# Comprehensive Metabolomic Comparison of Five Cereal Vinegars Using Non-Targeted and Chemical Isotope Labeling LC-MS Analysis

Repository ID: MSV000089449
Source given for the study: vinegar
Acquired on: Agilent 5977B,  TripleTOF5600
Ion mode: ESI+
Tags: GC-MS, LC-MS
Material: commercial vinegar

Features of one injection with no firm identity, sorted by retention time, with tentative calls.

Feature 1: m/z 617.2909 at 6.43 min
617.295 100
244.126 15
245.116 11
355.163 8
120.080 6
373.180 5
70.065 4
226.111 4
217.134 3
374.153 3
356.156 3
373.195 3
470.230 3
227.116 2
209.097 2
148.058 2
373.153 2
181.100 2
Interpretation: Small ions: 120.080 C8H10N+, 70.065 C4H8N+. Commonly read as 120.080 (phenylalanine immonium), 70.065 (proline immonium), though other structures fit.

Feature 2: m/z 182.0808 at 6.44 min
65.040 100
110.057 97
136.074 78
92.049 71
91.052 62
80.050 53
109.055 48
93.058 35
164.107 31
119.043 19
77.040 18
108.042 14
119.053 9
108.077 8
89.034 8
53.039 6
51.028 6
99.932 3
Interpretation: Ion formula C9H12NO3+; adduct and structure open. This scan alone may not settle the call. Much of the strong signal is not assigned to this ion.

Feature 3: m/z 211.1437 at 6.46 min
211.144 100 C11H19N2O2+ precursor
97.076 68 C5H9N2+ (C6H10O2 lost)
70.066 13 C4H8N+ (C7H11NO2 lost)
109.075 12
65.040 6
165.129 6
55.056 6
70.075 5
68.048 5 C4H6N+ (C7H13NO2 lost)
73.027 3
55.016 2
95.068 2
Interpretation: Ion formula probably C11H19N2O2+. The call may need more than this one scan.
Possible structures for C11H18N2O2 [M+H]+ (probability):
- 0.15 6-(4,5-dimethylimidazol-1-yl)hexanoic acid, Cc1ncn(CCCCCC(=O)O)c1C
- 0.85 other

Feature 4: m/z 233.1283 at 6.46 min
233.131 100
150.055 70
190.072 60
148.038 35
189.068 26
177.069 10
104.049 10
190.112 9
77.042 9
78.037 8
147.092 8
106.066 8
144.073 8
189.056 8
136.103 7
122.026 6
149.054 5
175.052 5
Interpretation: Ion formula probably C13H17N2O2+. The call may need more than this one scan.

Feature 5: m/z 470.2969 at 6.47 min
355.231 100
227.102 86
226.118 83 C10H16N3O3+
86.098 53 C5H12N+
199.182 53 C11H23N2O+
227.174 34
470.297 23 C22H40N5O6+ precursor
244.127 20
101.071 16 C4H9N2O+
84.045 15 C4H6NO+
242.146 15 C6H20N5O5+
116.073 13
225.121 9
357.206 9
131.119 9 C6H15N2O+
70.069 8
83.062 6
337.218 6
Interpretation: C22H40N5O6+; most likely C22H39N5O6 as [M+H]+. No structure assigned.

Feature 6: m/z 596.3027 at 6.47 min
229.155 100 C11H21N2O3+
368.159 35 C15H22N5O6+
240.100 28
596.307 23 C26H42N7O9+ precursor
244.130 15
351.130 11 C15H19N4O6+
70.067 9
181.100 8
257.122 8
340.173 7
183.145 6
222.086 6
129.068 6
578.307 6
84.048 6
339.194 5
561.271 5 C26H37N6O8+ (H2O + NH3 lost)
101.073 5
Interpretation: C26H42N7O9+; most likely C26H41N7O9 as [M+H]+. No structure assigned. Likely class: Polypeptides. This scan alone may not settle the call.

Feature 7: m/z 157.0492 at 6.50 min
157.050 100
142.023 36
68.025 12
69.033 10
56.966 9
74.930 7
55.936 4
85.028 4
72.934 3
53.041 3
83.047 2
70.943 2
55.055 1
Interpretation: C7H9O4+; most likely C7H8O4 as [M+H]+. No structure assigned.

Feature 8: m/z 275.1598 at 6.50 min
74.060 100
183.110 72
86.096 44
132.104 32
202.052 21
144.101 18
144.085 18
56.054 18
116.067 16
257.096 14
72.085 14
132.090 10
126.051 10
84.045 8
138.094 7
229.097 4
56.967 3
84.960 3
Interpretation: Small ions: 86.096 C5H12N+, 84.045 C4H6NO+, 74.060 C3H8NO+. Commonly read as 86.096 (leucine or isoleucine immonium), though other structures fit.

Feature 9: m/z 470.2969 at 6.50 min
226.117 100
227.102 97 C10H15N2O4+
355.231 79
199.180 56 C11H23N2O+
86.098 44 C5H12N+
244.127 26 C5H18N5O6+
227.173 25
84.045 19 C4H6NO+
101.071 17 C4H9N2O+
242.157 15
116.072 15
337.226 12
209.087 11 C5H13N4O5+
181.099 8 C9H13N2O2+
83.061 7 C4H7N2+
225.124 6 C11H17N2O3+
129.066 5 C5H9N2O2+
70.068 5
Interpretation: C22H40N5O6+; most likely C22H39N5O6 as [M+H]+. No structure assigned.

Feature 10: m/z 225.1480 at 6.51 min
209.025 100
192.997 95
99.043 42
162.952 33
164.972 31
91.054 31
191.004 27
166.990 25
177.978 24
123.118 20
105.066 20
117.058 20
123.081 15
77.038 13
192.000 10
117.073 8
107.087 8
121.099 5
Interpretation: C13H21O3+; most likely C13H20O3 as [M+H]+. No structure assigned. Much of the strong signal is not assigned to this ion.

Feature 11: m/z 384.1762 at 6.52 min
70.066 100 C4H8N+
181.099 91
158.081 74 C7H12NO3+
209.093 74 C10H13N2O3+ (C7H13NO4 lost)
84.046 48
176.097 27
207.102 20 C12H15O3+ (C5H11N3O4 lost)
228.082 17 C5H14N3O7+ (C12H12 lost)
102.053 14
384.172 11
137.067 10
152.032 7
142.120 5
138.061 5
Interpretation: Ion formula probably C17H26N3O7+.
Possible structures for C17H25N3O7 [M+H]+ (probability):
- 0.10 CCOC(=O)C(CCC(=O)O)NC(=O)C1CCCN1C(=O)C1CCC(=O)N1 (in silico)
- 0.90 other

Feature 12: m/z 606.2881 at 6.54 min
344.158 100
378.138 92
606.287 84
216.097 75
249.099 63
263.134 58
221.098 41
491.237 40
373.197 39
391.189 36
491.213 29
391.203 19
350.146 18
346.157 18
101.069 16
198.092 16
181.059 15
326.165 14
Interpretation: Not annotated.

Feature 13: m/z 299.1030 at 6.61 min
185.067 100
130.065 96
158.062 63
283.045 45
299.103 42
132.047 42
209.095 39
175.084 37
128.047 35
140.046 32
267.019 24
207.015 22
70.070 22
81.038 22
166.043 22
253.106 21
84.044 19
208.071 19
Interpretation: Small ions: 84.044 C4H6NO+. Commonly read as 84.044 (glutamate or glutamine fragment), though other structures fit.

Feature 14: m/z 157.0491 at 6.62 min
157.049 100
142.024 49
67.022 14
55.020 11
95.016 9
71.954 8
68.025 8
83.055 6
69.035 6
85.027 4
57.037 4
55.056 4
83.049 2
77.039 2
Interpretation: Ion formula probably C7H9O4+. This scan alone may not settle the call.

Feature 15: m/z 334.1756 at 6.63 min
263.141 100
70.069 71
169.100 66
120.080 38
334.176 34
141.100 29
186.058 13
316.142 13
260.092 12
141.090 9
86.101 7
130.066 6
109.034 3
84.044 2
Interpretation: Likely Ala-Pro-Phe, CC(N)C(=O)N1CCCC1C(=O)NC(Cc1ccccc1)C(=O)O or a close isomer (C17H23N3O4, [M+H]+).

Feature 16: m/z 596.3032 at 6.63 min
229.155 100 C11H21N2O3+
244.128 65 C10H18N3O4+
596.306 46 C26H42N7O9+ precursor
368.158 44 C15H22N5O6+
240.100 26
357.216 13
227.102 11 C10H15N2O4+
70.067 10
465.216 8 C25H29N4O5+ (CH13N3O4 lost)
340.180 8
212.098 7
181.097 7 C9H13N2O2+
101.073 7
222.082 7 C5H12N5O5+
578.291 6 C26H40N7O8+ (H2O lost)
209.094 6 C10H13N2O3+
147.073 6
129.066 6 C5H9N2O2+
Interpretation: C26H42N7O9+; most likely C26H41N7O9 as [M+H]+. No structure assigned. Likely class: Polypeptides. This scan alone may not settle the call.

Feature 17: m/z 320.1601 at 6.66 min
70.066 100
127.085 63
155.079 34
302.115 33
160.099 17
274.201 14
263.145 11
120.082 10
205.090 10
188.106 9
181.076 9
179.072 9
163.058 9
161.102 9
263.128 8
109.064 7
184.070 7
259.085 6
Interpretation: Small ions: 120.082 C8H10N+, 70.066 C4H8N+. Commonly read as 70.066 (proline immonium), though other structures fit.

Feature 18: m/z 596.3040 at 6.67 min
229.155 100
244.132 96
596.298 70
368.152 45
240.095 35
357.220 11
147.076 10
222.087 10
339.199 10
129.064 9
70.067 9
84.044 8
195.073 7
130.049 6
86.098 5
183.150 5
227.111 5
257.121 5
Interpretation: Small ions: 147.076 C5H11N2O3+, 84.044 C4H6NO+.

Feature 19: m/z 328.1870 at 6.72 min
183.112 100 C9H15N2O2+ (C6H11NO3 lost)
72.082 81
118.087 32 C5H12NO2+
84.045 30 C4H6NO+
55.058 15
229.154 15 C11H21N2O3+ (C4H5NO2 lost)
138.089 14
155.116 11
70.068 11
282.119 7
197.129 6 C10H17N2O2+ (C5H9NO3 lost)
211.097 4
56.051 3
197.136 3
129.069 3
253.076 3
217.147 2
211.121 2
Interpretation: C15H26N3O5+; most likely C15H25N3O5 as [M+H]+. No structure assigned.
Possible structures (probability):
- 0.19 CC(C)C(NC(=O)C(NC(=O)C1CCC(=O)N1)C(C)C)C(=O)O as [M+H]+ (in silico)
- 0.11 Glu-Val-Val, CC(C)C(NC(=O)C(NC(=O)C(N)CCC(=O)O)C(C)C)C(=O)O as [M+H-H2O]+
- 0.70 other

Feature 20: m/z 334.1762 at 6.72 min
70.066 100 C4H8N+
263.136 99
141.101 52 C7H13N2O+ (C10H11NO3 lost)
169.100 22
217.123 19 C14H17O2+ (C3H7N3O2 lost)
263.150 15 C15H21NO3+•
120.084 14
169.089 12 C12H11N+•
191.109 10
316.124 10
257.063 6
148.109 4 C5H14N3O2+ (C12H10O2 lost)
136.080 4
121.065 3
120.074 3
185.015 2
98.056 2
Interpretation: [M+H]+ of C17H23N3O4; a weak lead is Ala-Pro-Phe, CC(N)C(=O)N1CCCC1C(=O)NC(Cc1ccccc1)C(=O)O or something close to it. This scan alone may not settle the call.
Possible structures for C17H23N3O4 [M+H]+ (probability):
- 0.67 Ala-Pro-Phe, CC(N)C(=O)N1CCCC1C(=O)NC(Cc1ccccc1)C(=O)O
- 0.33 other

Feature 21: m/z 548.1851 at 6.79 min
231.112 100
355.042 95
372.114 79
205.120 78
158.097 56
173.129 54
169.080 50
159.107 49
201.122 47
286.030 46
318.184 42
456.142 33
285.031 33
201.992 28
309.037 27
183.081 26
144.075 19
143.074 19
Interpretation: Small ions: 158.097 C11H12N+.

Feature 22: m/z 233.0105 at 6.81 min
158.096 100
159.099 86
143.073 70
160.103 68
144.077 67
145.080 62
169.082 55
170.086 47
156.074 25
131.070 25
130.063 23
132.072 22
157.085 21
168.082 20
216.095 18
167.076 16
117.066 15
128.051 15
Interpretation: No annotation.

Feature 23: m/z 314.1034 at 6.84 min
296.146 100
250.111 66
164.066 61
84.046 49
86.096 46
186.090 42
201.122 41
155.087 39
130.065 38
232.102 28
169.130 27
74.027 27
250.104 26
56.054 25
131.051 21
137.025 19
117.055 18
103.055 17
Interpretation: Small ions: 155.087 C12H11+, 130.065 C9H8N+, 117.055 C5H9O3+, 103.055 C8H7+, 86.096 C5H12N+. Commonly read as 130.065 (indole methylene), 86.096 (leucine or isoleucine immonium), though other structures fit.

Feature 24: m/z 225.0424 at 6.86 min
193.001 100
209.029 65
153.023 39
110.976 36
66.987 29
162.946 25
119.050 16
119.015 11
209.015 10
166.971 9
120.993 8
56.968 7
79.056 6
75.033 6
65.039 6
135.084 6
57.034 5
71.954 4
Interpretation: Small ions: 65.039 C5H5+, 57.034 C3H5O+.

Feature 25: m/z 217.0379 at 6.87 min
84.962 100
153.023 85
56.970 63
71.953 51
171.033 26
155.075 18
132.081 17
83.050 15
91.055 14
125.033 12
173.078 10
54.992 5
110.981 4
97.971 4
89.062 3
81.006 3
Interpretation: Mass differences fit CH2O2 to 171.033, CH2O2 + H2O to 153.023. Small ions: 83.050 C5H7O+.
